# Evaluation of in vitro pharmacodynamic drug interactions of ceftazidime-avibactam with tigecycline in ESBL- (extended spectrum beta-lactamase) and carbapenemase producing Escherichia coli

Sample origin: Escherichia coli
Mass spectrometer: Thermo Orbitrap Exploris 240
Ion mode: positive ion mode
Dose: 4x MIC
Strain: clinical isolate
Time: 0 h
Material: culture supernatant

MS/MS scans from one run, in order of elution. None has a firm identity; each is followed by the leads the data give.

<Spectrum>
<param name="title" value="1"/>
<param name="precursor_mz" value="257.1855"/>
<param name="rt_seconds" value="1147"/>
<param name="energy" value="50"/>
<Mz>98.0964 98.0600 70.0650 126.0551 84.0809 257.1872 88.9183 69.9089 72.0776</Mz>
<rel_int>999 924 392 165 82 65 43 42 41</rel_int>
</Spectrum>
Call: Best ion formula, uncertain: C13H25N2O3+. (p = 0.83) The spectrum may be mixed.
Peaks:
- 70.0650 = C4H8N+ (C9H17NO3 lost)
- 84.0809 = C5H10N+ (C8H15NO3 lost)
- 98.0600 = C5H8NO+ (C8H17NO2 lost)
- 98.0964 = C6H12N+ (C7H13NO3 lost)
- 126.0551 = C6H8NO2+ (C7H17NO lost)
- 257.1872 = precursor

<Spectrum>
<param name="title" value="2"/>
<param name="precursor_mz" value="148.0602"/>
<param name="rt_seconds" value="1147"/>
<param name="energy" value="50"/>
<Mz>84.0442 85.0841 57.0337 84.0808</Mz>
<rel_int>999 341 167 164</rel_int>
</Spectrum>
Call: Ion C5H10NO4+, likely [M+H]+ of C5H9NO4; structure open. (p = 0.83) The spectrum may be mixed.
Peaks:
- 57.0337 = C3H5O+ (C2H5NO3 lost)
- 84.0442 = C4H6NO+ (CH2O2 + H2O lost)
Possible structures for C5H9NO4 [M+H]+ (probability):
- glutamic acid, NC(CCC(=O)O)C(=O)O: 0.37
- 4-Hydroxyglutamate semialdehyde, NC(CC(O)C=O)C(=O)O: 0.05
- NCCC(O)C(=O)C(=O)O (in silico): 0.03
- something else: 0.55

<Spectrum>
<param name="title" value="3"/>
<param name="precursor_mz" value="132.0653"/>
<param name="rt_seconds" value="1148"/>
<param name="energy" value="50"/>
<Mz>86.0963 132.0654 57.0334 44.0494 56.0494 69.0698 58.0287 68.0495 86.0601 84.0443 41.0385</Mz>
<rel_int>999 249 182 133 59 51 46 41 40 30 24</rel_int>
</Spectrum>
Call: Ion formula C5H10NO3+; adduct and structure open. Some main peaks are unassigned, so the spectrum may be mixed. The spectrum may be mixed.

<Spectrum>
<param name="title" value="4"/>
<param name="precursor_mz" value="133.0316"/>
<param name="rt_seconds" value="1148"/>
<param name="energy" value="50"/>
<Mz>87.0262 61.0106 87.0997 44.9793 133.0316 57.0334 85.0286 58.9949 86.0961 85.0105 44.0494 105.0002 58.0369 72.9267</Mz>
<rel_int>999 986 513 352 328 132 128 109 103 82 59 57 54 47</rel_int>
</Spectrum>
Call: Losses from the precursor: CH2O2 to 87.0262. Low-mass fragments fit 85.0286 C4H5O2+, 57.0334 C3H5O+. No formula scored well. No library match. The spectrum may be mixed.

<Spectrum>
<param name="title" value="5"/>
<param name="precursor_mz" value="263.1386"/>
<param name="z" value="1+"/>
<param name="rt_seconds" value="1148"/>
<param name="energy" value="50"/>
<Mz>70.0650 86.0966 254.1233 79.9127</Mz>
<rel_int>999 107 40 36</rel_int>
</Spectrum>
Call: Ion C14H19N2O3+, likely [M+H]+ of C14H18N2O3; structure open. Likely class: Carboxylic acids and derivatives. (p = 0.72).
Peaks:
- 70.0650 = C4H8N+ (C10H11NO3 lost)
- 86.0966 = C5H12N+ (C9H7NO3 lost)
Possible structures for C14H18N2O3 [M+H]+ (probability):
- Prolylyphenylalanine, O=C(O)C(Cc1ccccc1)NC(=O)C1CCCN1: 0.29
- something else: 0.71

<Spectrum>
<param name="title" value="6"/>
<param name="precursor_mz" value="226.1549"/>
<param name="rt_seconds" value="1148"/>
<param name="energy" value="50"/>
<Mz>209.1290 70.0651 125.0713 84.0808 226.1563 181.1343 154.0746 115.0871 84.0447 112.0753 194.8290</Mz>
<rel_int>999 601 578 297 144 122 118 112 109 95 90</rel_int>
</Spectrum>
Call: Ion C11H20N3O2+, likely [M+H]+ of C11H19N3O2; structure open. Likely class: Carboxylic acids and derivatives. (p = 0.82).
Peaks:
- 70.0651 = C4H8N+ (C7H12N2O2 lost)
- 84.0447 = C4H6NO+ (C7H14N2O lost)
- 84.0808 = C5H10N+ (C6H10N2O2 lost)
- 112.0753 = C6H10NO+ (C5H10N2O lost)
- 115.0871 = C5H11N2O+ (C6H9NO lost)
- 125.0713 = C6H9N2O+ (C5H11NO lost)
- 209.1290 = C11H17N2O2+ (NH3 lost)
- 226.1563 = precursor
Possible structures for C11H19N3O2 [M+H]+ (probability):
- NCCCCC1NC(=O)C2CCCN2C1=O: 0.30
- something else: 0.70

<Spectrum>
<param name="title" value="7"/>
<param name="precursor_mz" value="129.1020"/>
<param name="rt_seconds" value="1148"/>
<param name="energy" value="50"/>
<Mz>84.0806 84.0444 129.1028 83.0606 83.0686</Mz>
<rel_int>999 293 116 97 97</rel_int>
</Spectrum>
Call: Ion C6H13N2O+, likely [M+H]+ of C6H12N2O; structure open. (p = 0.88).
Peaks:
- 83.0606 = C4H7N2+ (C2H6O lost)
- 84.0444 = C4H6NO+ (C2H7N lost)
- 84.0806 = C5H10N+ (CH3NO lost)
- 129.1028 = precursor
Possible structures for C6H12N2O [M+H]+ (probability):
- NC1CCCCNC1=O: 0.26
- Piperidine-2-carboxamide, NC(=O)C1CCCCN1: 0.06
- 5-(dimethylamino)pyrrolidin-2-one, CN(C)C1CCC(=O)N1: 0.05
- something else: 0.63

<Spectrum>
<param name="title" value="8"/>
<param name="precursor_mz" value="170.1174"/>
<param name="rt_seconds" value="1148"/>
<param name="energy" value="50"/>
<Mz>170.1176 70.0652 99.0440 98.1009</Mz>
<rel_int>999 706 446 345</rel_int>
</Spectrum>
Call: Ion C9H16NO2+, likely [M+H]+ of C9H15NO2; structure open. (p = 0.80).
Peaks:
- 70.0652 = C4H8N+ (C5H8O2 lost)
- 99.0440 = C5H7O2+ (C4H9N lost)
- 170.1176 = precursor
Possible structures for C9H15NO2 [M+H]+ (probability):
- 2-[methyl(prop-2-enyl)amino]ethyl prop-2-enoate, C=CCN(C)CCOC(=O)C=C: 0.07
- 2-pyrrolidin-1-ylethyl prop-2-enoate, C=CC(=O)OCCN1CCCC1: 0.04
- something else: 0.89

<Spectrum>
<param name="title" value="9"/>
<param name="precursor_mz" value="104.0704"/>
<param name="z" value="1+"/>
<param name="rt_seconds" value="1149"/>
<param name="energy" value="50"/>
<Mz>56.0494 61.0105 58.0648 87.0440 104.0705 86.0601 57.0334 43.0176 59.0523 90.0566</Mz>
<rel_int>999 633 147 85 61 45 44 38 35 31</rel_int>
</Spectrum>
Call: Ion C4H10NO2+, likely [M+H]+ of C4H9NO2; structure open. (p = 0.86).
Peaks:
- 56.0494 = C3H6N+ (CH4O2 lost)
- 57.0334 = C3H5O+ (CH5NO lost)
- 58.0648 = C3H8N+ (CH2O2 lost)
- 86.0601 = C4H8NO+ (H2O lost)
- 87.0440 = C4H7O2+ (NH3 lost)
- 104.0705 = precursor
Possible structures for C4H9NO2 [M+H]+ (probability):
- (3-aminooxetan-3-yl)methanol, NC1(CO)COC1: 0.11
- something else: 0.89

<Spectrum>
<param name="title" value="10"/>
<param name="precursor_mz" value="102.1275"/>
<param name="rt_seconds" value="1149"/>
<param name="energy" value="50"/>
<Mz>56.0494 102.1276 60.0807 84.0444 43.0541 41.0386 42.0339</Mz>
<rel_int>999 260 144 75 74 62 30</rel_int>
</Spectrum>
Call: Ion C6H16N+, likely [M+H]+ of C6H15N; structure open. The spectrum may be mixed.

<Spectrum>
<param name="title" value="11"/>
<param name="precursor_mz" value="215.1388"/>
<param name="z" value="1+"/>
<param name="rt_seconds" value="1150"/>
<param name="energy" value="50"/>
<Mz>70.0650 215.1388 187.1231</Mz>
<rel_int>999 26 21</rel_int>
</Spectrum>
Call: [M+H]+ of C10H18N2O3; probably H-Pro-Val-OH, CC(C)C(NC(=O)C1CCCN1)C(=O)O or a near isomer. Likely class: Carboxylic acids and derivatives. (p = 0.78).
Peaks:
- 70.0650 = C4H8N+ (C6H11NO3 lost)
- 215.1388 = precursor
Possible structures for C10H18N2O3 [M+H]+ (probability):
- H-Pro-Val-OH, CC(C)C(NC(=O)C1CCCN1)C(=O)O: 0.78
- something else: 0.22

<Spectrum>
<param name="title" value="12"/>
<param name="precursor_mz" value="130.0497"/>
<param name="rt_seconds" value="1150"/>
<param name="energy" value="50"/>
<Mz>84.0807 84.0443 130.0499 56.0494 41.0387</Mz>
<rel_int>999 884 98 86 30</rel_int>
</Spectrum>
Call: Ion formula C5H8NO3+; adduct and structure open. The spectrum may be mixed.

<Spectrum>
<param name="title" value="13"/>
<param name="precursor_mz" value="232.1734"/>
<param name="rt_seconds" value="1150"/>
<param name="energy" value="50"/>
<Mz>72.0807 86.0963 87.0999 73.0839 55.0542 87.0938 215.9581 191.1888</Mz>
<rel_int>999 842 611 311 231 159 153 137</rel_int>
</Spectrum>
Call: [M+H]+ of C11H22N2O3; a weak lead is ValylIsoleucine, CCC(C)C(NC(=O)C(N)C(C)C)C(=O)O or something close to it. What was isolated is the M+1 isotope of that ion. (p = 0.51)

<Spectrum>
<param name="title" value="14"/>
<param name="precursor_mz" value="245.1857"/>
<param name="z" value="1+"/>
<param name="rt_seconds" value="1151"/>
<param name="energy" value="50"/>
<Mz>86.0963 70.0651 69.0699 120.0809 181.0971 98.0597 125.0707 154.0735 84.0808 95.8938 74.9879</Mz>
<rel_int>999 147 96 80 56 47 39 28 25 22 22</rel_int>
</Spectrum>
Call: [M+H]+ of C12H24N2O3; a weak lead is H-Leu-Ile-OH, CCC(C)C(NC(=O)C(N)CC(C)C)C(=O)O or something close to it. Likely class: Carboxylic acids and derivatives. (p = 0.57).
Peaks:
- 69.0699 = C5H9+ (C7H16N2O3 lost)
- 70.0651 = C4H8N+ (C8H17NO3 lost)
- 86.0963 = C5H12N+ (C7H13NO3 lost)
- 98.0597 = C5H8NO+ (C7H17NO2 lost)
- 120.0809 = C8H10N+ (C4H15NO3 lost)

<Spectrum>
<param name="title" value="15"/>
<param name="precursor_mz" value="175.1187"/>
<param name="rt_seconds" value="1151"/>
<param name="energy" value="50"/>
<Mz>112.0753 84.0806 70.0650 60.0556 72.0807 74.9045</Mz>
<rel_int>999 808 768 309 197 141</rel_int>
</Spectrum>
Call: [M+H]+ of C6H14N4O2, probably Arginine, NC(N)=NCCCC(N)C(=O)O. Likely class: Carboxylic acids and derivatives. (p = 0.75) The spectrum may be mixed.
Peaks:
- 70.0650 = C4H8N+ (C2H7N3O2 lost)
- 72.0807 = C4H10N+ (C2H5N3O2 lost)
- 84.0806 = C5H10N+ (CH5N3O2 lost)
Possible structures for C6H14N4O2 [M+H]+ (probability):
- Arginine, NC(N)=NCCCC(N)C(=O)O: 0.75
- something else: 0.25
